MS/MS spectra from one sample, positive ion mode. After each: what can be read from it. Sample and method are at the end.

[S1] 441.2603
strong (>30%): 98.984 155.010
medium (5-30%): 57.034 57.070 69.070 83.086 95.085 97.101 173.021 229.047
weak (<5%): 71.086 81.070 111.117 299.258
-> Tentatively the lipid LPG O-14:1 (C20H41O8P, [M+H]+). Confidence 0.64. RT 356 s.
Fragment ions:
57.034: C3H5O+
57.070: C4H9+
69.070: C5H9+
81.070: C6H9+
83.086: C6H11+
95.085: C7H11+
97.101: C7H13+
98.984: H4O4P+
111.117: C8H15+
155.010: C3H8O5P+
173.021: C3H10O6P+
229.047: C6H14O7P+
299.258: C18H35O3+

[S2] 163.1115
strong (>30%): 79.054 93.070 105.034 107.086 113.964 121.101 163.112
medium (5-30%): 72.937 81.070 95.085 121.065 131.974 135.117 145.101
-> Composition C11H15O+; not identified further. Confidence 1.00. RT 357 s.
Fragment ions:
79.054: C6H7+
81.070: C6H9+
93.070: C7H9+
95.085: C7H11+
105.034: C7H5O+
107.086: C8H11+
121.065: C8H9O+
135.117: C10H15+
145.101: C11H13+
163.112: C11H15O+ (precursor)

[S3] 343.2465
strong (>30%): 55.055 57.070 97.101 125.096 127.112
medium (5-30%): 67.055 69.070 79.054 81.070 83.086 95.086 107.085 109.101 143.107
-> Tentative composition C19H35O5+. RT 341 s.
Fragment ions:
55.055: C4H7+
57.070: C4H9+
67.055: C5H7+
69.070: C5H9+
79.054: C6H7+
81.070: C6H9+
83.086: C6H11+
95.086: C7H11+
97.101: C7H13+
107.085: C8H11+
109.101: C8H13+
125.096: C8H13O+
127.112: C8H15O+
143.107: C8H15O2+

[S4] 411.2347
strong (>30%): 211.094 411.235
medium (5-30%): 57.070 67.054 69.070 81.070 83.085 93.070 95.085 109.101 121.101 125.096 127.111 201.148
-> Tentative composition C20H36NaO7+. RT 349 s.
Fragment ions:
57.070: C4H9+
67.054: C5H7+
69.070: C5H9+
81.070: C6H9+
83.085: C6H11+
93.070: C7H9+
95.085: C7H11+
109.101: C8H13+
125.096: C8H13O+
127.111: C8H15O+
201.148: C11H21O3+
211.094: C9H16NaO4+
411.235: C20H36NaO7+ (precursor)

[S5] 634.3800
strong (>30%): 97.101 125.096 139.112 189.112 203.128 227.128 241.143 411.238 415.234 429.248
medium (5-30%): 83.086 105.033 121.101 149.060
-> Tentative composition C31H56NO12+. RT 348 s.
Fragment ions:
83.086: C6H11+
97.101: C7H13+
105.033: C7H5O+
125.096: C8H13O+
139.112: C9H15O+
149.060: C9H9O2+
189.112: C9H17O4+
203.128: C10H19O4+
227.128: C12H19O4+
241.143: C13H21O4+
411.238: C22H35O7+
415.234: C21H35O8+
429.248: C22H37O8+

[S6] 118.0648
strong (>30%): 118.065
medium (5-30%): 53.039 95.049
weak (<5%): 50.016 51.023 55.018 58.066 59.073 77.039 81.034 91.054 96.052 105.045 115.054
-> Tentative composition C8H8N+. RT 347 s.

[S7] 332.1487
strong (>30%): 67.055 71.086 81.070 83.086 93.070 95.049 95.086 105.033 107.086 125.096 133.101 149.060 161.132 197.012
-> Tentative composition C18H22NO5+. Confidence 0.81. RT 352 s.
Fragment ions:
67.055: C5H7+
71.086: C5H11+
81.070: C6H9+
83.086: C6H11+
93.070: C7H9+
95.049: C6H7O+
95.086: C7H11+
105.033: C7H5O+
107.086: C8H11+
125.096: C8H13O+
133.101: C10H13+
149.060: C9H9O2+
161.132: C12H17+

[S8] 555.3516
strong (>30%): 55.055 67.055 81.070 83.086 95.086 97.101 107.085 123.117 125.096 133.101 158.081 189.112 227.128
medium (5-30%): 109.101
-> Tentative composition C30H51O9+. Confidence 0.56. RT 355 s.
Fragment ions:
55.055: C4H7+
67.055: C5H7+
81.070: C6H9+
83.086: C6H11+
95.086: C7H11+
97.101: C7H13+
107.085: C8H11+
109.101: C8H13+
123.117: C9H15+
125.096: C8H13O+
133.101: C10H13+
189.112: C9H17O4+
227.128: C12H19O4+

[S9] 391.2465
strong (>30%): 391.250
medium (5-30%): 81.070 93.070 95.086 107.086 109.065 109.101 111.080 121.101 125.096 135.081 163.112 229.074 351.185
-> Tentative composition C23H35O5+. Confidence 0.86. RT 338 s.
Fragment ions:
81.070: C6H9+
93.070: C7H9+
95.086: C7H11+
107.086: C8H11+
109.065: C7H9O+
109.101: C8H13+
111.080: C7H11O+
125.096: C8H13O+
135.081: C9H11O+
163.112: C11H15O+
391.250: C23H35O5+ (precursor)

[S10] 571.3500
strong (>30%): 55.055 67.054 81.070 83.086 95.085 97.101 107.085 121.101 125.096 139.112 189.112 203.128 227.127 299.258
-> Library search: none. Tentative formulas, best first: C29H52N2O7P+ (100% of fragment height). By mass alone: 139.112 C9H15O+, 125.096 C8H13O+, 107.085 C8H11+, 97.101 C7H13+, 95.085 C7H11+, 83.086 C6H11+, 81.070 C6H9+, 67.054 C5H7+, 55.055 C4H7+. RT 343 s.

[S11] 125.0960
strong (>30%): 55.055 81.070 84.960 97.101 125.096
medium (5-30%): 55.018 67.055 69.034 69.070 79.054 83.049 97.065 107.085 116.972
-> Ion C8H13O+, likely [M+H]+ of C8H12O; structure open. Confidence 0.78. RT 353 s.
Fragment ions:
55.018: C3H3O+
55.055: C4H7+
67.055: C5H7+
69.034: C4H5O+
69.070: C5H9+
79.054: C6H7+
81.070: C6H9+
83.049: C5H7O+
97.065: C6H9O+
97.101: C7H13+
107.085: C8H11+
125.096: C8H13O+ (precursor)

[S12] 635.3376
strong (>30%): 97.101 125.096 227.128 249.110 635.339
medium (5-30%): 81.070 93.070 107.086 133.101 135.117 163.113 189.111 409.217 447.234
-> Tentative composition C32H52NaO11+. Another ion of the same compound would help confirm this. Confidence 0.66. RT 354 s.
Fragment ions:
81.070: C6H9+
93.070: C7H9+
97.101: C7H13+
107.086: C8H11+
125.096: C8H13O+
133.101: C10H13+
135.117: C10H15+
163.113: C11H15O+
189.111: C9H17O4+
227.128: C12H19O4+
249.110: C12H18NaO4+
447.234: C23H36NaO7+
635.339: C32H52NaO11+ (precursor)

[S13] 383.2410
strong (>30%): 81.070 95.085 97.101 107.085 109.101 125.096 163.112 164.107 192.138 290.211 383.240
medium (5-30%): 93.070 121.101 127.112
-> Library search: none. Formula: undetermined. By mass alone: 164.107 C10H14NO+, 163.112 C11H15O+, 127.112 C8H15O+, 125.096 C8H13O+, 109.101 C8H13+, 107.085 C8H11+, 97.101 C7H13+, 95.085 C7H11+, 93.070 C7H9+, 81.070 C6H9+. RT 343 s.

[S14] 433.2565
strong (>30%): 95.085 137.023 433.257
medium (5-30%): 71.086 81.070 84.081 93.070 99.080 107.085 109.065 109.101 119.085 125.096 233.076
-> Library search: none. Formula: undetermined. By mass alone: 125.096 C8H13O+, 119.085 C9H11+, 109.101 C8H13+, 109.065 C7H9O+, 107.085 C8H11+, 99.080 C6H11O+, 95.085 C7H11+, 93.070 C7H9+, 84.081 C5H10N+, 81.070 C6H9+, 71.086 C5H11+. Often a marker: 84.081 (lysine or pipecolate immonium); isomers are possible. RT 356 s.

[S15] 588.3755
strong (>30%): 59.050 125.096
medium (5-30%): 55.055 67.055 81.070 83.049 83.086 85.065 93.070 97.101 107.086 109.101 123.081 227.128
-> Tentative composition C30H54NO10+. A better scan would help confirm this. Confidence 0.72. RT 357 s.
Fragment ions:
55.055: C4H7+
59.050: C3H7O+
67.055: C5H7+
81.070: C6H9+
83.049: C5H7O+
83.086: C6H11+
85.065: C5H9O+
93.070: C7H9+
97.101: C7H13+
107.086: C8H11+
109.101: C8H13+
123.081: C8H11O+
125.096: C8H13O+
227.128: C12H19O4+

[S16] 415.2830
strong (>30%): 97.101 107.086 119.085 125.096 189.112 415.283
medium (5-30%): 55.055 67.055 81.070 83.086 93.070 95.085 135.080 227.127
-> Ion C24H40NaO4+, likely [M+Na]+ of C24H40O4; structure open. Another ion of the same compound would help confirm this. Confidence 0.71. RT 345 s.
Fragment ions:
55.055: C4H7+
67.055: C5H7+
81.070: C6H9+
83.086: C6H11+
93.070: C7H9+
95.085: C7H11+
97.101: C7H13+
107.086: C8H11+
119.085: C9H11+
125.096: C8H13O+
135.080: C9H11O+
189.112: C9H17O4+
227.127: C12H19O4+
415.283: C24H40NaO4+ (precursor)

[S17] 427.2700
strong (>30%): 57.070 93.070 109.101 121.101 127.112 135.117 163.112 227.128 245.138 427.269
medium (5-30%): 67.055 81.070 139.112 181.122
-> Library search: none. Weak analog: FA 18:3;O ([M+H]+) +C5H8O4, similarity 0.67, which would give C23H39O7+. Tentative formulas, best first: C23H39O7+ (96% of fragment height). By mass alone: 163.112 C11H15O+, 139.112 C9H15O+, 135.117 C10H15+, 127.112 C8H15O+, 109.101 C8H13+, 93.070 C7H9+, 81.070 C6H9+, 67.055 C5H7+, 57.070 C4H9+. RT 354 s.

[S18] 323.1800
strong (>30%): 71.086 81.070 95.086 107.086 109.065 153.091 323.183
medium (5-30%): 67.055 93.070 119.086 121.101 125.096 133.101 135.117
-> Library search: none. Tentative formulas, best first: C13H27N2O7+ (96% of fragment height). By mass alone: 135.117 C10H15+, 133.101 C10H13+, 125.096 C8H13O+, 119.086 C9H11+, 109.065 C7H9O+, 107.086 C8H11+, 95.086 C7H11+, 93.070 C7H9+, 81.070 C6H9+, 71.086 C5H11+, 67.055 C5H7+. RT 355 s.

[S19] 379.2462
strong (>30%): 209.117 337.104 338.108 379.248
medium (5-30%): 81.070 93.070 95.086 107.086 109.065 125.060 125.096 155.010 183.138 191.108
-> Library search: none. Formula: undetermined. By mass alone: 125.096 C8H13O+, 125.060 C7H9O2+, 109.065 C7H9O+, 107.086 C8H11+, 95.086 C7H11+, 93.070 C7H9+, 81.070 C6H9+. RT 348 s.

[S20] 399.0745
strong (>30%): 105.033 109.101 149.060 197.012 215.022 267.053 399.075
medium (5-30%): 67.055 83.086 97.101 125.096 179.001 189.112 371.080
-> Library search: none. Tentative formulas, best first: C17H19O9S+ (100% of fragment height). The first would be C17H18O9S as [M+H]+. Under C17H19O9S+: fragments: 371.080 C16H19O8S+, 267.053 C9H15O7S+, 215.022 C5H11O7S+, 197.012 C5H9O6S+, 179.001 C5H7O5S+, 149.060 C9H9O2+, 125.096 C8H13O+, 109.101 C8H13+, 105.033 C7H5O+, 97.101 C7H13+, 83.086 C6H11+, 67.055 C5H7+. Mass differences fit CO to 371.080. RT 349 s.

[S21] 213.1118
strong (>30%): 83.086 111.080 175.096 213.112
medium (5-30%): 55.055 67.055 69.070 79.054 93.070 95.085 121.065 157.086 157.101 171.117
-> Ion C11H17O4+, likely [M+H]+ of C11H16O4; structure open. Confidence 0.75. RT 341 s.
Fragment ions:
55.055: C4H7+
67.055: C5H7+
69.070: C5H9+
79.054: C6H7+
83.086: C6H11+
93.070: C7H9+
95.085: C7H11+
111.080: C7H11O+
121.065: C8H9O+
157.086: C8H13O3+
175.096: C8H15O4+
213.112: C11H17O4+ (precursor)
Structure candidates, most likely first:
8-oxo-8-prop-2-ynoxyoctanoic acid, C#CCOC(=O)CCCCCCC(=O)O as [M+H]+: 0.29
8-(oxiran-2-ylmethoxy)-8-oxooctanoic acid, O=C(O)CCCCCCC(=O)OCC1CO1 as [M+H-H2O]+: 0.07
not listed: 0.64

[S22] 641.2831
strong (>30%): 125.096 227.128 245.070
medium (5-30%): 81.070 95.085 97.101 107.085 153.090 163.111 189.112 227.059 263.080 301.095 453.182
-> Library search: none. Formula: undetermined. By mass alone: 163.111 C11H15O+, 125.096 C8H13O+, 107.085 C8H11+, 97.101 C7H13+, 95.085 C7H11+, 81.070 C6H9+. RT 337 s.

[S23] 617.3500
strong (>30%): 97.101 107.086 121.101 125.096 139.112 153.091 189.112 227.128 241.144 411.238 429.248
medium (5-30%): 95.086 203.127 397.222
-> Tentative composition C31H53O12+. RT 347 s.
Fragment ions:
95.086: C7H11+
97.101: C7H13+
107.086: C8H11+
125.096: C8H13O+
139.112: C9H15O+
153.091: C9H13O2+
189.112: C9H17O4+
203.127: C10H19O4+
227.128: C12H19O4+
241.144: C13H21O4+
397.222: C21H33O7+
411.238: C22H35O7+
429.248: C22H37O8+

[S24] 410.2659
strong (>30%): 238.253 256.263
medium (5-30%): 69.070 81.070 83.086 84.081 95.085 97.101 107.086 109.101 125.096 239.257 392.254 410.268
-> Likely the lipid LPE O-14:1 (C19H40NO6P, [M+H]+). Confidence 0.89. RT 341 s.
Fragment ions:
69.070: C5H9+
81.070: C6H9+
83.086: C6H11+
84.081: C5H10N+
95.085: C7H11+
97.101: C7H13+
107.086: C8H11+
109.101: C8H13+
125.096: C8H13O+
238.253: C16H32N+
256.263: C16H34NO+
410.268: C19H41NO6P+ (precursor)

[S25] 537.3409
strong (>30%): 55.055 81.070 83.086 93.070 95.086 97.101 107.086 109.101 123.080 125.096 133.101 189.112 227.129 275.200
-> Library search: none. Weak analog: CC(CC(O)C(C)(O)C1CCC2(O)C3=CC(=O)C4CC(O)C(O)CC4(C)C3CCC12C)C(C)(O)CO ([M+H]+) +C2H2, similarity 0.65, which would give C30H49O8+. Tentative formulas, best first: C30H49O8+ (95% of fragment height). The first would be C30H48O8 as [M+H]+. Under C30H49O8+: main product ions: 275.200 C18H27O2+, 227.129 C12H19O4+, 189.112 C9H17O4+, 133.101 C10H13+, 125.096 C8H13O+, 123.080 C8H11O+, 109.101 C8H13+, 107.086 C8H11+, 97.101 C7H13+, 95.086 C7H11+, 93.070 C7H9+, 83.086 C6H11+, 81.070 C6H9+, 55.055 C4H7+. RT 345 s.

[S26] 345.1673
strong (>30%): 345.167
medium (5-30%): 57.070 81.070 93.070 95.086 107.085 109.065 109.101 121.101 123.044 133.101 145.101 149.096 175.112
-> Tentative composition C18H26NaO5+. Confidence 0.59. RT 339 s.
Fragment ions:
57.070: C4H9+
81.070: C6H9+
93.070: C7H9+
95.086: C7H11+
107.085: C8H11+
109.065: C7H9O+
109.101: C8H13+
123.044: C7H7O2+
133.101: C10H13+
145.101: C11H13+
149.096: C10H13O+
175.112: C12H15O+
345.167: C18H26NaO5+ (precursor)

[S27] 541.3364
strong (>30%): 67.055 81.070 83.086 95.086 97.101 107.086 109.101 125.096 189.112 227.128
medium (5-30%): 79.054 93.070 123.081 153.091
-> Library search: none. Tentative formulas, best first: C29H49O9+ (100% of fragment height). Under C29H49O9+: peaks explained: 227.128 C12H19O4+, 189.112 C9H17O4+, 153.091 C9H13O2+, 125.096 C8H13O+, 123.081 C8H11O+, 109.101 C8H13+, 107.086 C8H11+, 97.101 C7H13+, 95.086 C7H11+, 93.070 C7H9+, 83.086 C6H11+, 81.070 C6H9+, 79.054 C6H7+, 67.055 C5H7+. RT 353 s.

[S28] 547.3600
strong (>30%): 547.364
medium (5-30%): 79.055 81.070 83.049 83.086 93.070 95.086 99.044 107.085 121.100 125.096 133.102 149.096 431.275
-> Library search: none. Formula: undetermined. By mass alone: 149.096 C10H13O+, 133.102 C10H13+, 125.096 C8H13O+, 107.085 C8H11+, 99.044 C5H7O2+, 95.086 C7H11+, 93.070 C7H9+, 83.086 C6H11+, 83.049 C5H7O+, 81.070 C6H9+, 79.055 C6H7+. RT 347 s.

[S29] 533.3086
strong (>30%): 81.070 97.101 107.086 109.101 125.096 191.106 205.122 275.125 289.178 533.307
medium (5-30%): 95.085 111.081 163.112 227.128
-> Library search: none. Tentative formulas, best first: C28H46NaO8+ (100% of fragment height). By mass alone: 163.112 C11H15O+, 125.096 C8H13O+, 111.081 C7H11O+, 109.101 C8H13+, 107.086 C8H11+, 97.101 C7H13+, 95.085 C7H11+, 81.070 C6H9+. RT 346 s.

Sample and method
Species: Homo sapiens
Mass spectrometer: Q Exactive
Study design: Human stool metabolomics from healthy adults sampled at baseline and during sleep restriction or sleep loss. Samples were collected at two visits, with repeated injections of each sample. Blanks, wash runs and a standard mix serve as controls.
Sample metadata: method: C18 reverse phase, positive mode, Q Exactive; material: stool; treatment: baseline (normal sleep); time: visit 2; extract: ethanol-water (9:1)
Study: ONR Primary - Stool
